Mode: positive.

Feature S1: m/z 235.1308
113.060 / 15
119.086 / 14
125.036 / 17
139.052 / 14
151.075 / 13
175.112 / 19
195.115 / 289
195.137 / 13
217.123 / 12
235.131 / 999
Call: The ion is C12H20NaO3+. Another ion of the same compound would help confirm this. Retention time: 6.6 min.

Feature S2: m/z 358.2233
95.049 / 716 (C6H7O+)
123.081 / 271 (C8H11O+)
151.076 / 343 (C9H11O2+)
185.115 / 539
209.116 / 270 (C12H17O3+)
213.146 / 512
259.170 / 274 (C17H23O2+ (loss of CH9NO4))
263.128 / 546 (C15H19O4+ (loss of C3H13NO2))
287.164 / 801 (C18H23O3+ (loss of H9NO3))
305.174 / 999 (C18H25O4+ (loss of 2 H2O + NH3))
Call: Ion formula probably C18H32NO6+. Confidence 0.57. Retention time: 6.5 min.

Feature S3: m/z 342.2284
95.049 / 394 (C6H7O+)
95.086 / 408 (C7H11+)
109.065 / 360 (C7H9O+)
119.086 / 376 (C9H11+)
123.081 / 499 (C8H11O+)
261.149 / 754 (C16H21O3+ (loss of C2H11NO2))
279.160 / 999 (C16H23O4+ (loss of C2H9NO))
289.144 / 465
297.173 / 389
307.154 / 604
Call: Ion formula probably C18H32NO5+. Confidence 0.54. Retention time: 6.6 min.

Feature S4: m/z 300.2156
99.044 / 491 (C5H7O2+)
123.080 / 446 (C8H11O+)
151.075 / 358 (C9H11O2+)
187.112 / 491 (C13H15O+)
205.123 / 617 (C13H17O2+ (loss of C3H13NO2))
219.138 / 626 (C14H19O2+ (loss of C2H11NO2))
233.117 / 880
237.148 / 686 (C14H21O3+ (loss of C2H9NO))
247.133 / 357
265.143 / 999
Call: Ion formula probably C16H30NO4+. Confidence 0.72. Retention time: 6.2 min.

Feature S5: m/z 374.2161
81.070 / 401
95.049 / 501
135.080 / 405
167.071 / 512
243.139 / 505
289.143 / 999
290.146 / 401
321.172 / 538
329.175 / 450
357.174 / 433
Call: Fragments with one fitting formula: 81.070 C6H9+. Ranked ion formulas (unconfirmed): C18H32NO7+, score 0.35. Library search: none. Retention time: 6.7 min.

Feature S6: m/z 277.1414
101.060 / 68 (C5H9O2+)
115.039 / 36 (C5H7O3+)
115.076 / 44 (C6H11O2+)
129.055 / 46 (C6H9O3+)
133.050 / 34 (C5H9O4+)
151.076 / 30 (C9H11O2+)
157.050 / 189 (C7H9O4+)
161.096 / 28 (C11H13O+)
237.110 / 155 (C11H18NaO4+ (loss of C3H4))
277.141 / 999 (C14H22NaO4+ precursor)
Call: Ion formula probably C14H22NaO4+. Confidence 0.57. Retention time: 6.5 min.

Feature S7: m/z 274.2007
81.070 / 534 (C6H9+)
95.086 / 789 (C7H11+)
123.080 / 519 (C8H11O+)
127.076 / 579 (C7H11O2+)
133.101 / 564 (C10H13+)
161.096 / 487 (C11H13O+)
175.148 / 757 (C13H19+ (loss of CH9NO4))
179.107 / 999 (C11H15O2+ (loss of C3H13NO2))
225.112 / 743
256.207 / 487
Call: Ion formula probably C14H28NO4+. Confidence 0.87. Retention time: 6.6 min.

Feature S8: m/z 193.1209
91.054 / 118 (C7H7+)
105.070 / 159 (C8H9+ (loss of C4H8O2))
119.086 / 160 (C9H11+ (loss of C3H6O2))
133.101 / 120 (C10H13+ (loss of C2H4O2))
135.044 / 583 (C8H7O2+ (loss of C4H10))
147.117 / 557 (C11H15+ (loss of CH2O2))
149.096 / 122 (C10H13O+ (loss of C2H4O))
165.128 / 116 (C11H17O+ (loss of CO))
175.112 / 155 (C12H15O+ (loss of H2O))
193.121 / 999 (C12H17O2+ precursor)
Call: Tentatively Jasmonic acid, CCC=CCC1C(=O)CCC1CC(=O)O or a related isomer (C12H18O3, [M+H-H2O]+). Confidence 0.62. Retention time: 6.4 min.
Candidates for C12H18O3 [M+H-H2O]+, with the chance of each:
Jasmonic acid, CCC=CCC1C(=O)CCC1CC(=O)O 26%
not listed 74%

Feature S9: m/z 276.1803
111.044 / 363 (C6H7O2+)
115.075 / 243 (C6H11O2+)
139.075 / 262 (C8H11O2+)
153.128 / 266 (C10H17O+)
167.071 / 496
189.043 / 324
201.112 / 340 (C10H17O4+ (loss of C3H9NO))
205.123 / 325 (C13H17O2+ (loss of H9NO3))
223.133 / 406 (C13H19O3+ (loss of 2 H2O + NH3))
241.143 / 999 (C13H21O4+ (loss of H2O + NH3))
Call: Ion formula probably C13H26NO5+. Confidence 0.59. Retention time: 6.3 min.

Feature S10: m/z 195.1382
93.070 / 657 (C7H9+)
107.086 / 519 (C8H11+ (loss of C4H8O2))
119.086 / 749 (C9H11+ (loss of C3H8O2))
121.101 / 705 (C9H13+ (loss of C3H6O2))
135.117 / 910 (C10H15+ (loss of C2H4O2))
139.112 / 718 (C9H15O+ (loss of C3H4O))
163.039 / 999
167.107 / 839 (C10H15O2+ (loss of C2H4))
177.128 / 767 (C12H17O+ (loss of H2O))
195.138 / 668 (C12H19O2+ precursor)
Call: The ion is C12H19O2+. Confidence 0.99. Retention time: 6.6 min.

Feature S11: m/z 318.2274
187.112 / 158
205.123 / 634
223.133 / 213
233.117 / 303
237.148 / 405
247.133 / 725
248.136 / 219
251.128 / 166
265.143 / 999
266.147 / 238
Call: Ion formula probably C16H32NO5+. Another ion of the same compound would help confirm this. Much of the strong signal is not assigned to this ion. Retention time: 6.3 min.

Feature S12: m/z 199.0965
93.070 / 222 (C7H9+)
111.081 / 227 (C7H11O+ (loss of C3H4O3))
121.065 / 80 (C8H9O+ (loss of C2H6O3))
121.101 / 59 (C9H13+ (loss of CH2O4))
128.951 / 61
139.075 / 999 (C8H11O2+ (loss of C2H4O2))
140.079 / 109
163.112 / 128
167.070 / 360 (C9H11O3+ (loss of CH4O))
181.122 / 73
Call: Likely formula C10H14O4 ([M+H]+, ion C10H15O4+). Confidence 0.87. Retention time: 6.2 min.

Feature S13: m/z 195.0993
93.070 / 309 (C7H9+)
107.086 / 250 (C8H11+ (loss of CH5NaO3))
119.086 / 254 (C9H11+ (loss of H5NaO3))
121.101 / 360 (C9H13+ (loss of H3NaO3))
135.117 / 359
139.112 / 390
149.096 / 281
167.107 / 513
177.127 / 246
195.100 / 999 (C9H16NaO3+ precursor)
Call: Ion formula probably C9H16NaO3+. This spectrum alone may not be enough to confirm it. Confidence 0.73. Retention time: 6.4 min.

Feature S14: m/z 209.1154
81.070 / 117 (C6H9+)
93.070 / 146 (C7H9+)
107.086 / 135 (C8H11+)
121.101 / 129 (C9H13+ (loss of CH5NaO3))
131.086 / 108 (C10H11+ (loss of H7NaO3))
135.117 / 176 (C10H15+ (loss of H3NaO3))
149.096 / 179 (C10H13O+ (loss of H5NaO2))
163.112 / 174
178.087 / 111
209.115 / 999 (C10H18NaO3+ precursor)
Call: Likely formula C10H18O3 ([M+Na]+, ion C10H18NaO3+). Another ion of the same compound would help confirm this. Confidence 0.83. Retention time: 6.4 min.

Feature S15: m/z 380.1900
87.044 / 999 (C4H7O2+)
105.055 / 241 (C4H9O3+)
155.070 / 944 (C8H11O3+)
173.081 / 564 (C8H13O4+)
191.092 / 308 (C8H15O5+)
259.116 / 255
317.175 / 182
345.170 / 244
363.143 / 191
363.181 / 277
Call: Likely formula C16H26O9 ([M+NH4]+, ion C16H30NO9+). Another ion of the same compound would help confirm this. Confidence 0.81. Retention time: 6.2 min.

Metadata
Source given for the study: environmental samples
Acquired on: Q Exactive
Preparation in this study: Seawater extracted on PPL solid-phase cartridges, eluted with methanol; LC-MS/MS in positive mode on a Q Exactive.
Method: positive mode
Extract: PPL solid-phase extraction
Material: seawater dissolved organic matter
Data set: Marine DOM Hawaii K-Bay Survey
MassIVE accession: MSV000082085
